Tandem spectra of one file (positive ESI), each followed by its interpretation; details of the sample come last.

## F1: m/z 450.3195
53.965 38
103.096 47
127.039 40 C6H7O3+
155.010 186
183.042 90
360.324 499 C22H43NNaO+ (loss of C2H2O4)
450.319 999 precursor
Best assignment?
Ion formula probably C24H45NNaO5+. This scan alone may not settle the call. Observed at 447 s.

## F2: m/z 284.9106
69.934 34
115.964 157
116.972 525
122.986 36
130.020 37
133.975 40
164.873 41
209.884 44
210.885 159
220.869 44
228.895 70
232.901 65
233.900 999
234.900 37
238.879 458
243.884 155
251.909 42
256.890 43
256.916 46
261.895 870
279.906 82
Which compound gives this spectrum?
Likely inorganic or metal-containing ion. Observed at 444 s.

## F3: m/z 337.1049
55.055 118 C4H7+
57.034 91 C3H5O+
67.055 127 C5H7+
69.070 434 C5H9+
81.070 376 C6H9+
83.086 119 C6H11+
93.070 75 C7H9+
95.085 538 C7H11+
95.096 69
97.101 119 C7H13+
106.919 76
109.101 260 C8H13+
121.866 74
159.013 84
176.986 121
191.002 83
218.869 103
227.037 106
337.105 999 precursor
What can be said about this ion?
Ion formula probably C18H18NaO5+. Observed at 448 s.

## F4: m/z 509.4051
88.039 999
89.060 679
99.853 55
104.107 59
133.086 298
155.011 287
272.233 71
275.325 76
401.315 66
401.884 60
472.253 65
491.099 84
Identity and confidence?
Ion formula probably C27H57O8+. This ion alone may not settle the call. Some main peaks are unassigned, so the spectrum may be mixed. Observed at 441 s.

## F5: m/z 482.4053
57.070 26
89.060 999
107.070 24
133.086 569
177.112 158
195.123 36
239.149 35
283.175 401 C12H27O7+
284.179 20
341.306 28
What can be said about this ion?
Likely formula C25H52O7 ([M+NH4]+, ion C25H56NO7+). Observed at 441 s.
Candidates for C25H52O7 [M+NH4]+, with the chance of each: CCCCCCCCCCCCCOCCOCCOCCOCCOCCOCCO (0.27); CCCCCCCCCCCC(C)OCCOCCOCCOCCOCCOCCO (in silico) (0.08); something else (0.65)

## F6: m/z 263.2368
55.055 125 C4H7+
57.070 98 C4H9+
67.055 647 C5H7+
69.070 209 C5H9+
71.086 75 C5H11+
79.054 123 C6H7+
81.070 938 C6H9+
83.086 174 C6H11+
91.054 86 C7H7+
93.070 223 C7H9+
95.086 875 C7H11+
96.089 26
97.065 64 C6H9O+
97.101 103 C7H13+
99.080 65 C6H11O+
105.070 89 C8H9+
107.086 178 C8H11+
109.101 479 C8H13+
111.080 33
119.086 101 C9H11+
121.101 211 C9H13+
123.117 290 C9H15+
133.101 162 C10H13+
135.117 148 C10H15+
137.133 143 C10H17+
147.117 130 C11H15+
149.133 118 C11H17+
151.148 104 C11H19+
161.133 141 C12H17+
163.148 136 C12H19+
165.164 85 C12H21+ (loss of C6H10O)
175.148 120 C13H19+ (loss of C5H12O)
179.179 25
189.163 52 C14H21+ (loss of C4H10O)
245.227 297 C18H29+ (loss of H2O)
263.237 999 precursor
Best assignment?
The ion is C18H31O+. Observed at 438 s.

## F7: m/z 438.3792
57.070 69 C4H9+
71.086 21
75.044 42 C3H7O2+
83.086 55 C6H11+
85.102 24
89.060 999
113.000 324
133.086 724
151.097 74 C6H15O4+
169.026 310
177.112 113
195.123 46 C8H19O5+
239.149 704 C10H23O6+
239.174 23
266.285 46
319.194 103
337.204 110
Which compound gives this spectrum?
[M+NH4]+ of C23H48O6; a weak lead is CCCCCCCC(CCCCC)OCCOCCOCCOCCOCCO or something close to it. Observed at 443 s.
Candidates for C23H48O6 [M+NH4]+, with the chance of each: 2-[2-[2-[2-(2-tridecoxyethoxy)ethoxy]ethoxy]ethoxy]ethanol, CCCCCCCCCCCCCOCCOCCOCCOCCOCCO (0.18); CCCCCCCCCCCC(C)OCCOCCOCCOCCOCCO (in silico) (0.11); CCCCCCCC(CCCCC)OCCOCCOCCOCCOCCO (0.03); something else (0.68)

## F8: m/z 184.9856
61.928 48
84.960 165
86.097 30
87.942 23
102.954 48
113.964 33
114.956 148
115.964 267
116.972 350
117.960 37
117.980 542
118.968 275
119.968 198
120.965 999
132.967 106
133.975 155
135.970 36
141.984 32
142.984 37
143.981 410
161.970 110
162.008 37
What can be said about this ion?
Likely inorganic or metal-containing ion. This scan alone may not settle the call. Observed at 442 s.

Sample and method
Source: Mus musculus
Instrument: Q Exactive
Study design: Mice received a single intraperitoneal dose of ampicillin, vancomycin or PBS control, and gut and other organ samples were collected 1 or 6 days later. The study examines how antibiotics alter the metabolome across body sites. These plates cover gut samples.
Sample metadata: material: esophagus; method: reverse phase C18, positive ESI, Q Exactive; extract: methanol-water (1:1)
Data set: ABX 3D Mouse Plates 1-16
